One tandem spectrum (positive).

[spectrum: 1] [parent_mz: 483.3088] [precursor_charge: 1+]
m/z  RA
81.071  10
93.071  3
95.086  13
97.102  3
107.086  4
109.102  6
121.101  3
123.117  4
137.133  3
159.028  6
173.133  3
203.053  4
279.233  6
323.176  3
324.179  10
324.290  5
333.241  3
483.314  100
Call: Fragments with one fitting formula: 173.133 C13H17+, 137.133 C10H17+, 123.117 C9H15+, 121.101 C9H13+, 109.102 C8H13+, 107.086 C8H11+, 97.102 C7H13+, 95.086 C7H11+, 93.071 C7H9+, 81.071 C6H9+. No confident formula. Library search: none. It comes off at 8.3 min.

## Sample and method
Species: Mus musculus
Mass spectrometer: Q Exactive
Study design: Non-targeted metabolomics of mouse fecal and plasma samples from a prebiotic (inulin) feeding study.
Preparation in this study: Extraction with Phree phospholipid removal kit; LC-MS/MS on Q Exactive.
Treatment: inulin prebiotic
Material: feces
Extract: Phree phospholipid removal kit
Dataset: Plasma and Fecal Samples
Tags: metabolomics, plasma
